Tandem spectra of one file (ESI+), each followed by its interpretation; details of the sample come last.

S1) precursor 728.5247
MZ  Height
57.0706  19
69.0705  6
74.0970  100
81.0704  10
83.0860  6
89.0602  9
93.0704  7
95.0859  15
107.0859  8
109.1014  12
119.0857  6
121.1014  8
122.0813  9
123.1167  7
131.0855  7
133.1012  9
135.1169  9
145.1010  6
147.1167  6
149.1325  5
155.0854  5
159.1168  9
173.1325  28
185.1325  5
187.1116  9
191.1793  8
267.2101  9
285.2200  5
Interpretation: Fragments with one fitting formula: 155.0854 C12H11+, 122.0813 C4H12NO3+, 119.0857 C9H11+, 109.1014 C8H13+, 107.0859 C8H11+, 95.0859 C7H11+, 93.0704 C7H9+, 89.0602 C4H9O2+, 83.0860 C6H11+, 81.0704 C6H9+. No confident formula. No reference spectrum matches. Retention time: 11.0 min.

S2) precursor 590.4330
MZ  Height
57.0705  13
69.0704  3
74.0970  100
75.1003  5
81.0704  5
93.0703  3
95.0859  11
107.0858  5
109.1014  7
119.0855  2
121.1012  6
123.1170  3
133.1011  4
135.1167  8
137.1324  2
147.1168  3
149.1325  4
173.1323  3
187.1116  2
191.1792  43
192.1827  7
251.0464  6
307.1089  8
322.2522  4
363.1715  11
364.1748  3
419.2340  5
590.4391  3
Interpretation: Fragments with one fitting formula: 109.1014 C8H13+, 95.0859 C7H11+, 81.0704 C6H9+, 74.0970 C4H12N+. Ranked ion formulas (unconfirmed): C35H61NO4P+ (score 0.21, explains 80%). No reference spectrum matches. Retention time: 11.0 min.

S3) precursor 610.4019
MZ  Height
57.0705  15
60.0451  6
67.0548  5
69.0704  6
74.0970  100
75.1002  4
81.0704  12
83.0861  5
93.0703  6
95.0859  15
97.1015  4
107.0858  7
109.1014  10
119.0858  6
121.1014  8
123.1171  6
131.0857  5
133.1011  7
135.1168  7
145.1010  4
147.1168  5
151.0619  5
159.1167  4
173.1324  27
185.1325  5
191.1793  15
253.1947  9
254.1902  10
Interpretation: Fragments with one fitting formula: 151.0619 C6H7N4O+, 119.0858 C9H11+, 109.1014 C8H13+, 107.0858 C8H11+, 95.0859 C7H11+, 93.0703 C7H9+, 83.0861 C6H11+, 81.0704 C6H9+, 69.0704 C5H9+. No confident formula. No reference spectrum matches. Retention time: 11.0 min.

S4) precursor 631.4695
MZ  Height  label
57.0705  3  C4H9+
60.0451  2
69.0706  3  C5H9+
74.0970  15
81.0704  4  C6H9+
83.0860  2  C6H11+
93.0702  2  C7H9+
95.0859  6  C7H11+
107.0858  3  C8H11+
109.1014  5  C8H13+
119.0856  2  C9H11+
121.1012  4
123.1169  3
131.0857  2
133.1013  5
135.1168  3
145.1008  2
147.1167  3
149.1323  2
159.1168  2
161.1328  2
173.1325  7
185.1319  2
191.1793  6  C14H23+
253.1948  2  C19H25+
255.2094  2
613.4592  4  C40H62NaO3+
631.4694  100  C40H64NaO4+ (precursor)
Interpretation: C40H64NaO4+; most likely C40H64O4 as [M+Na]+. No structure assigned. Another ion of the same compound would help confirm this. Estimated probability 0.84. Retention time: 11.0 min.

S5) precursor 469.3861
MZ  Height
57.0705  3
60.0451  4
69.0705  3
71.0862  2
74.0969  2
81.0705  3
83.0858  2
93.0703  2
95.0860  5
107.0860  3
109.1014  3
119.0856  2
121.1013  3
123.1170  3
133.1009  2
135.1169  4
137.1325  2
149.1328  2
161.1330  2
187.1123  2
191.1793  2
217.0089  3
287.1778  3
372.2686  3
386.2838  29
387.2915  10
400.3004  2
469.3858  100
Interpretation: The ion is C26H54NaO5+. Another ion of the same compound would help confirm this. Retention time: 11.0 min.

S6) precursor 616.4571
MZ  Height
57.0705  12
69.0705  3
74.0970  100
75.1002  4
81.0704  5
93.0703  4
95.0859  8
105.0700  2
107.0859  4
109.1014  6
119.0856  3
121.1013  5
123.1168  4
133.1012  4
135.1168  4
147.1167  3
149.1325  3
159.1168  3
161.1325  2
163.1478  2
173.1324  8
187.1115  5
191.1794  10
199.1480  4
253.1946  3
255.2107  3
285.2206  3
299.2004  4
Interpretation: Fragments with one fitting formula: 109.1014 C8H13+, 95.0859 C7H11+, 81.0704 C6H9+. No confident formula. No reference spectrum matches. Retention time: 11.0 min.

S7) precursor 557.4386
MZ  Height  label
57.0706  5  C4H9+
61.9358  3
67.0549  5  C5H7+
69.0705  4  C5H9+
74.0970  27
81.0704  11  C6H9+
93.0704  3  C7H9+
95.0859  8  C7H11+
107.0858  4  C8H11+
109.1015  8  C8H13+
119.0858  3  C9H11+
121.1014  6
123.1170  10
133.1012  4
135.1169  5
147.0804  3  C10H11O+
147.1167  4
149.1326  3
151.1117  16  C10H15O+
161.1323  3
163.1482  3  C12H19+
173.1324  6
187.1121  3  C13H15O+
191.1794  8  C14H23+
375.2525  11
472.3577  10
473.3610  6
557.4395  100  C30H62NaO7+ (precursor)
Interpretation: C30H62NaO7+; most likely C30H62O7 as [M+Na]+. No structure assigned. Class: Organooxygen compounds. Another ion of the same compound would help confirm this. Estimated probability 0.89. Retention time: 11.0 min.

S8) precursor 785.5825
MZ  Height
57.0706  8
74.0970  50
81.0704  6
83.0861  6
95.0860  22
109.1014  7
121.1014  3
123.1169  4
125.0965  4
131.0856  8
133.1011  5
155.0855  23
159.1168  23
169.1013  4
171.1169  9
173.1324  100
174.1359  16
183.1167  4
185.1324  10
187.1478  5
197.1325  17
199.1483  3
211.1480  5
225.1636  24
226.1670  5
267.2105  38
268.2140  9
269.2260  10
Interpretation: Fragments with one fitting formula: 155.0855 C12H11+, 109.1014 C8H13+, 95.0860 C7H11+, 83.0861 C6H11+, 81.0704 C6H9+. No confident formula. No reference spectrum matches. Retention time: 11.0 min.

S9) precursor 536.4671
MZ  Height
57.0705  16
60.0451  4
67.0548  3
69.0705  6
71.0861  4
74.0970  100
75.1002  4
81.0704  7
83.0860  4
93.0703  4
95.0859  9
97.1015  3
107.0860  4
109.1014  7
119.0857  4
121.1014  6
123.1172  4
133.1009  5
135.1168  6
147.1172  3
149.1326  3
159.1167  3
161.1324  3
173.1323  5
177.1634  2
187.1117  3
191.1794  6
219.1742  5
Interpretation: Fragments with one fitting formula: 109.1014 C8H13+, 95.0859 C7H11+, 81.0704 C6H9+, 74.0970 C4H12N+. No confident formula. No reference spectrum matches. Retention time: 11.0 min.

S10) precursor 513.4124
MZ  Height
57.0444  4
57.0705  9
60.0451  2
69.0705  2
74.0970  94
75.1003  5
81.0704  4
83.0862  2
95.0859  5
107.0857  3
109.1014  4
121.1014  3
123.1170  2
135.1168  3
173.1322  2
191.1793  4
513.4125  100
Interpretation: Ion formula probably C28H58NaO6+. Another ion of the same compound would help confirm this. Retention time: 11.0 min.

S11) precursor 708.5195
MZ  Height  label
57.0706  14  C4H9+
69.0705  5  C5H9+
74.0970  100
81.0704  9  C6H9+
83.0861  4  C6H11+
93.0703  5  C7H9+
95.0860  13  C7H11+
107.0857  5  C8H11+
109.1015  12  C8H13+
121.1014  7
122.0813  6
123.1169  7
131.0857  6
133.1011  5
135.1168  6
147.1170  5
149.0961  5  C10H13O+
149.1326  7
155.0857  4  C12H11+
159.1167  8
161.1322  4
173.1324  33
174.1362  4
191.1792  14  C14H23+
197.1324  5  C15H17+
285.2209  4  C20H29O+
423.2127  5
708.5092  5
Interpretation: Ion formula probably C44H70NO6+. Estimated probability 0.53. Retention time: 11.0 min.

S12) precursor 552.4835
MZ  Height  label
57.0705  20  C4H9+
60.0450  12
69.0705  12  C5H9+
71.0861  9  C5H11+
74.0970  100
81.0703  18  C6H9+
83.0861  9  C6H11+
85.1015  5  C6H13+
89.0602  15
93.0703  8  C7H9+
95.0860  17  C7H11+
97.1014  7  C7H13+
105.0701  7  C8H9+
107.0858  11  C8H11+
109.1015  16  C8H13+
119.0858  6  C9H11+
121.1015  11
123.1169  12
133.1010  9
135.1169  11
147.1167  6
149.1322  7
151.1122  6  C10H15O+
159.1169  6
161.1326  6
173.1323  14
187.1117  9  C13H15O+
191.1796  14  C14H23+
Interpretation: The ion is C30H66NO7+. A better scan would help confirm this. Estimated probability 0.93. Retention time: 11.0 min.

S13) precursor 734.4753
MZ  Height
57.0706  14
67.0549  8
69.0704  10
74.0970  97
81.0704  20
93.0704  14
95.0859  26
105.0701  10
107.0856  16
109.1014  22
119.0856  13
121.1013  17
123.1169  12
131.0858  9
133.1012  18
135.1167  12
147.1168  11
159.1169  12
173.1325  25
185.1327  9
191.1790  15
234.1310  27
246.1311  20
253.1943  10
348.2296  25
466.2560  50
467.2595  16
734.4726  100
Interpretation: Fragments with one fitting formula: 119.0856 C9H11+, 109.1014 C8H13+, 107.0856 C8H11+, 105.0701 C8H9+, 95.0859 C7H11+, 93.0704 C7H9+, 81.0704 C6H9+, 69.0704 C5H9+. No confident formula. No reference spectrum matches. Retention time: 11.1 min.

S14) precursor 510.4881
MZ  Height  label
57.0706  11  C4H9+
69.0704  2
74.0970  100
75.1003  4
81.0704  3
89.0602  4
95.0859  4
109.1014  3
191.1789  2
Interpretation: Ion formula probably C32H64NO3+. Estimated probability 0.63. Retention time: 11.1 min.

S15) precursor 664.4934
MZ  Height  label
57.0706  14  C4H9+
67.0549  4
69.0705  4  C5H9+
74.0970  100  C4H12N+
75.1002  4
81.0705  8  C6H9+
83.0861  4  C6H11+
93.0703  4  C7H9+
95.0860  10  C7H11+
97.1014  3
107.0859  6  C8H11+
109.1014  9  C8H13+
119.0857  4  C9H11+
121.1013  6
122.0815  7  C4H12NO3+
123.1170  5
133.1012  5
135.1168  5
147.1169  4
149.1325  4
155.0856  4  C12H11+
159.1168  3
161.1325  3
163.1480  3
173.1323  10
191.1794  14  C14H23+
211.1479  7  C16H19+
253.1948  8  C19H25+
Interpretation: Ion formula probably C42H66NO5+. Another ion of the same compound would help confirm this. Estimated probability 0.89. Retention time: 11.1 min.

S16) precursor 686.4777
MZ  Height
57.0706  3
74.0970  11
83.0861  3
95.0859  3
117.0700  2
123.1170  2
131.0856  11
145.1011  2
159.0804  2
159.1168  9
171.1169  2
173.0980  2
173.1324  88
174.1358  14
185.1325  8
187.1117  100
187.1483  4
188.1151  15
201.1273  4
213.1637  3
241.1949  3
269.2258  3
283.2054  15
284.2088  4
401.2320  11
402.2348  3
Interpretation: Ranked ion formulas (unconfirmed): C44H64NO5+ (score 0.58, explains 72%). If C44H64NO5+: peaks explained: 401.2320 C24H33O5+, 283.2054 C20H27O+, 201.1273 C14H17O+, 187.1483 C14H19+, 187.1117 C13H15O+, 74.0970 C4H12N+. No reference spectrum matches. Retention time: 11.1 min.

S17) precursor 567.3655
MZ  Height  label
57.0706  20  C4H9+
60.0451  15
67.0548  9  C5H7+
69.0341  9  C4H5O+
69.0705  21  C5H9+
71.0862  8  C5H11+
74.0970  100
81.0704  29  C6H9+
83.0860  16  C6H11+
89.0602  9
95.0496  8  C6H7O+
95.0859  23  C7H11+
97.1016  8  C7H13+
107.0860  9  C8H11+
109.1015  22  C8H13+
119.0858  8  C9H11+
121.1013  12
123.1170  29
133.1012  10
135.1169  11
147.1167  7
151.1117  24  C10H15O+
153.1274  14  C10H17O+
173.1323  12
187.1117  17  C13H15O+
191.1792  18  C14H23+
375.2528  9  C23H35O4+
377.2682  27  C23H37O4+
Interpretation: Ion formula probably C33H52NaO6+. Another ion of the same compound would help confirm this. Estimated probability 0.81. Retention time: 11.1 min.

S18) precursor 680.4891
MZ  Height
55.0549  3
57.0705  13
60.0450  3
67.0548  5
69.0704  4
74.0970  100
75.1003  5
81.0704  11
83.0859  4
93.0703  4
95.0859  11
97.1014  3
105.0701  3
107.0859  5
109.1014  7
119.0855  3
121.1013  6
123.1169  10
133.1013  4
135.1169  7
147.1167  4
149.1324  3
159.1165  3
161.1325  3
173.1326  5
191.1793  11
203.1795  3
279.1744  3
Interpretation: Fragments with one fitting formula: 109.1014 C8H13+, 107.0859 C8H11+, 95.0859 C7H11+, 81.0704 C6H9+. No confident formula. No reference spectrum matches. Retention time: 11.1 min.

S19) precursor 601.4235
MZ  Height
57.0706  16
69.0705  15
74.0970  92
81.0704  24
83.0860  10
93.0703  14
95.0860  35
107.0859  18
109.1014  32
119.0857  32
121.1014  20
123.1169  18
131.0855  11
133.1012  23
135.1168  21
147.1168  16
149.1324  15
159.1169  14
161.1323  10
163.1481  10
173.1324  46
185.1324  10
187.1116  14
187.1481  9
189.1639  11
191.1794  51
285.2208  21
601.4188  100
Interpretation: Fragments with one fitting formula: 163.1481 C12H19+, 119.0857 C9H11+, 109.1014 C8H13+, 107.0859 C8H11+, 95.0860 C7H11+, 93.0703 C7H9+, 83.0860 C6H11+, 81.0704 C6H9+. No confident formula. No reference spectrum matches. Retention time: 11.1 min.

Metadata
Source given for the study: environmental samples
MS platform: Q Exactive HF
Preparation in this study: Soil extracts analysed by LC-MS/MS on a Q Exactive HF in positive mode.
Setting: forest
Method: positive mode LC-MS/MS, Q Exactive HF
Material: forest soil
Project: Tuebingen Forest Soil Meta-Metabolome
Keywords: Soil, Meta-Metabolome
